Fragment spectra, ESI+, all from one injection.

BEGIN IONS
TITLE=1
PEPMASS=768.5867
184.073 100
768.588 23 precursor
709.514 19 C41H74O7P+ (loss of C3H9N)
707.499 12
146.981 11
766.564 11
710.519 9
708.502 9
585.516 6
625.519 6
563.537 6 C37H71O3+
END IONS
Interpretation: Probably PC O-36:4, C44H82NO7P, as [M+H]+. A better scan would help confirm this. (p = 0.73). Retention 11.9 min.

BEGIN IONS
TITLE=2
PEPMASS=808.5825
623.499 100
146.980 94
808.576 64 precursor
806.567 64
749.506 56 C41H75NaO8P+ (loss of C3H9N)
184.075 52
747.494 41
625.521 41
626.516 34
750.512 25
601.520 23
603.535 22
748.496 22
604.528 16
207.999 15
624.496 14
467.251 11 C23H41NaO6P+
86.093 10
173.095 9 C12H13O+
329.205 9
697.566 9
155.011 9
441.242 9
526.321 9 C26H50NNaO6P+
265.269 8
107.080 8
203.177 7
164.991 7 C2H7NaO5P+
504.333 7
467.299 7
622.583 6 C41H77NNaO+
625.577 6
109.099 6
751.516 6
263.231 6
527.371 6
END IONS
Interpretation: Ion formula probably C44H84NNaO8P+. Class: Glycerophospholipids. (p = 0.52). Retention 12.7 min.

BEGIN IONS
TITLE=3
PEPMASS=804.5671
184.075 100
749.508 35
625.526 31
802.580 18
185.078 16
164.004 15
804.563 14
146.984 13 C4H4O4P+
603.534 13 C39H71O4+
184.107 12
742.561 11
750.510 11
747.542 10
622.487 10
745.456 10
747.486 10
169.023 9
599.514 9 C36H72O4P+
252.154 9
791.569 9
660.536 8
269.081 8 C16H13O4+
622.567 8
621.489 8
146.003 8
800.554 8
272.245 8
600.896 8
385.282 7
543.295 7
177.128 7 C12H17O+
244.179 7
590.571 7
623.513 7
801.656 7
759.560 7
END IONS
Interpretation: A weak lead: PS 37:1, C43H82NO10P, [M+H]+. A better scan would help confirm this. (p = 0.55). Retention 11.8 min.

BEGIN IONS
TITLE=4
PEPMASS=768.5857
184.072 100
709.518 21 C41H74O7P+ (loss of C3H9N)
146.981 16
768.585 12 precursor
710.526 9
563.538 7 C37H71O3+
707.497 7
766.577 7
194.999 5
708.497 4
END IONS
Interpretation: Probably PC O-36:4, C44H82NO7P, as [M+H]+. A better scan would help confirm this. (p = 0.85). Retention 12.4 min.

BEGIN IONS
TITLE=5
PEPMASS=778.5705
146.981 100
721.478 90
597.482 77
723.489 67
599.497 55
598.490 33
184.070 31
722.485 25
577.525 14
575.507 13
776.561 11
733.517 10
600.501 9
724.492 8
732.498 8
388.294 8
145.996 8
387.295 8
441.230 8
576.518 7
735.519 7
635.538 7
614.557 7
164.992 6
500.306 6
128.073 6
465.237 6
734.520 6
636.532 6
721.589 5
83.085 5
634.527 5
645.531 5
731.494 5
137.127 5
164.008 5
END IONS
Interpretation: Ion formula probably C45H81NO7P+. A better scan would help confirm this. Retention 12.7 min.

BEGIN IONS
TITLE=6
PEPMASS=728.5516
184.072 100
339.290 39 C21H39O3+
146.979 35
337.270 27 C21H37O3+
363.291 19
669.461 17
545.456 14 C35H61O4+
390.270 11
668.490 10
683.472 7
544.511 7 C36H66NO2+
95.084 7 C7H11+
340.291 6
279.270 6 C19H35O+
392.292 6
245.220 6
523.481 6
725.564 6
365.317 6
269.083 6
496.335 6 C24H51NO7P+
627.542 5
134.105 5
164.003 5
725.499 5
479.335 5
682.480 5
186.092 5 C12H12NO+
670.454 5
173.139 5
441.228 5
283.244 5
473.171 4
339.349 4
347.299 4
726.507 4
END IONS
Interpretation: Ion formula probably C41H79NO7P+. Class: Glycerophospholipids. A better scan would help confirm this. (p = 0.78). Retention 11.9 min.

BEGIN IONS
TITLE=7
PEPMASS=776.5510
184.071 100
597.483 39
164.007 26
774.540 23
721.473 21
146.980 19
185.074 18
731.493 15 C43H72O7P+ (loss of C2H7N)
776.555 10 precursor
733.539 9
732.505 8
575.496 7
773.527 7
768.585 7
722.485 7
385.287 5
387.289 5 C25H39O3+
761.578 5
773.742 5
135.115 5 C10H15+
211.148 5 C16H19+
416.042 5
120.977 5
223.061 5
653.544 5
634.519 5
597.547 4
729.469 4
633.479 4
145.994 4
END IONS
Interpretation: Ion formula probably C45H79NO7P+. Class: Glycerophospholipids. A better scan would help confirm this. (p = 0.80). Retention 12.3 min.

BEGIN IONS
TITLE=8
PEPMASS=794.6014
184.073 100
735.532 27 C43H76O7P+ (loss of C3H9N)
733.514 24
794.604 17 precursor
792.583 16
734.516 11
86.094 9
195.002 9
611.545 9
185.077 8
146.981 7
736.526 7 C42H75NO7P+ (loss of C4H10)
612.542 6 C37H75NO3P+
589.549 6
588.543 4 C35H75NO3P+
END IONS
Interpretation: Likely formula C46H84NO7P ([M+H]+, ion C46H85NO7P+). Class: Glycerophospholipids. A better scan would help confirm this. (p = 0.79). Retention 11.7 min.

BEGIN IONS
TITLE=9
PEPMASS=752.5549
146.980 100
573.489 59 C37H65O4+
697.480 52
551.500 51 C35H67O4+
184.071 46
707.495 30 C41H72O7P+ (loss of C2H7N)
392.293 29
695.468 28
613.567 26
120.965 25
164.006 23
750.535 21
549.497 20
337.267 19
361.269 18
752.562 16 precursor
708.504 15
612.545 14 C37H75NO3P+
363.288 14 C23H39O3+
609.517 13
696.456 12
610.526 12 C37H73NO3P+
685.488 11 C42H70O5P+ (loss of CH9NO2)
365.199 11
339.297 11
91.055 10 C7H7+
97.067 10
159.112 10
214.163 9
308.309 9
571.464 9
269.225 9 C20H29+
414.290 9
95.086 8 C7H11+
294.315 8 C20H40N+
709.516 8 C41H74O7P+ (loss of C2H5N)
END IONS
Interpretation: Ion formula probably C43H79NO7P+. A better scan would help confirm this. (p = 0.81). Retention 12.7 min.

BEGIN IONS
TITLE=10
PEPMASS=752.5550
573.481 100
361.272 89 C23H37O3+
146.981 89
697.474 70
571.463 63
184.072 61
551.505 51
707.497 36 C41H72O7P+ (loss of C2H7N)
611.539 30 C41H71O3+
550.499 30
695.459 28
750.542 26
120.966 24
549.482 22
307.295 22
587.540 22 C39H71O3+
337.274 21 C21H37O3+
362.279 20 C19H41NO3P+
709.517 17 C41H74O7P+ (loss of C2H5N)
393.287 16
441.239 16 C23H38O6P+
392.293 15
164.008 14
185.072 13
698.478 12
339.285 12
708.478 10
435.285 10 C22H44O6P+
552.516 10 C38H66NO+
535.328 10
389.305 10 C25H41O3+
280.267 9
572.470 9
613.549 9
708.514 9
213.175 9
END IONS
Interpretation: Composition C43H79NO7P+; not identified further. Class: Glycerophospholipids. A better scan would help confirm this. (p = 0.91). Retention 12.3 min.

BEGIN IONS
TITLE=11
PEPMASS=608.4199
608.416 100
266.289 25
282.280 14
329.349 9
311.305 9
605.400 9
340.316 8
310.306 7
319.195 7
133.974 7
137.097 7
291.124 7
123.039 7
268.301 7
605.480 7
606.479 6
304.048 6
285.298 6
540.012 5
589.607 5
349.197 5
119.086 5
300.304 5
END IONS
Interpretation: Ion formula probably C36H60NNaO3P+. This ion alone may not settle the call. Retention 11.9 min.

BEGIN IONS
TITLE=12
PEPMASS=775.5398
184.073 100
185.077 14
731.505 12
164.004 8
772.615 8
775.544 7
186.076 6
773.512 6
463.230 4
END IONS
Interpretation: Ion formula probably C45H77NO7P+. What was isolated is the M+1 isotope of that ion. (p = 0.67). Retention 12.5 min.

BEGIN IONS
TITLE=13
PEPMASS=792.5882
184.071 100
735.528 59 C43H76O7P+ (loss of C3H7N)
792.582 45 precursor
146.980 43
733.515 42 C43H74O7P+ (loss of C3H9N)
734.518 29
790.540 20
737.532 18
589.551 16
185.075 15
307.300 12 C21H39O+
147.004 12 CH8O6P+
731.487 12
609.514 11
457.221 10
585.527 10 C39H69O3+
195.004 9 C5H8O6P+
147.122 9
732.495 8
729.508 8
177.170 8
209.203 8
590.546 8
736.536 8
95.080 8
749.512 8
790.621 8
735.626 7
348.305 7
789.571 7
599.505 7 C39H67O4+
601.521 7 C39H69O4+
606.568 7
730.483 6
135.079 6 C9H11O+
606.629 6
END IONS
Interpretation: Ion formula probably C46H83NO7P+. (p = 0.58). Retention 12.3 min.

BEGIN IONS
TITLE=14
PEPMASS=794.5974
184.073 100
794.599 37 precursor
735.533 27 C43H76O7P+ (loss of C3H9N)
734.518 27
733.513 19
736.526 17 C42H75NO7P+ (loss of C4H10)
146.983 17 C4H4O4P+
195.001 16
792.581 14
737.556 13
340.292 10
589.541 9
731.511 7
97.096 7
157.174 6
791.484 6
653.561 6 C40H78O4P+
783.580 6
611.534 6
753.483 6
590.561 6
185.077 6
609.520 6
184.109 5 C6H19NO3P+
587.545 5
83.087 5 C6H11+
125.003 5
735.595 5
790.581 5
791.584 5
739.501 5
175.191 5
164.994 5 C4H6O5P+
585.534 5
655.639 5 C45H83O2+
785.586 5
END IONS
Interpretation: A weak lead: PC O-38:5, C46H84NO7P, [M+H]+. A better scan would help confirm this. (p = 0.68). Retention 12.3 min.

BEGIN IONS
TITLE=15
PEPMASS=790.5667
184.074 100
729.480 17
733.512 12 C43H74O7P+ (loss of C3H7N)
735.525 12 C43H76O7P+ (loss of C3H5N)
786.592 10
788.593 9
609.513 8
734.517 7 C42H73NO7P+ (loss of C4H8)
185.078 7
164.989 7
589.554 5 C39H73O3+
606.539 5
86.095 4 C5H12N+
97.102 4 C7H13+
732.498 4 C42H71NO7P+ (loss of C4H10)
END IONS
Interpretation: A weak lead: PC O-38:7, C46H80NO7P, [M+H]+. A better scan would help confirm this. (p = 0.54). Retention 12.6 min.

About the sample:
Sample origin: Homo sapiens
Instrument: maXis
Study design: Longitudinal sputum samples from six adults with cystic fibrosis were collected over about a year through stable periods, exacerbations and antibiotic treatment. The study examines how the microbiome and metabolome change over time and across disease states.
Extract: ethyl acetate and methanol
Material: sputum
Method: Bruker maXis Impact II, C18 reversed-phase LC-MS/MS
Clinical group: cystic fibrosis
Project: Longitudinal CF Sputum Samples
Repository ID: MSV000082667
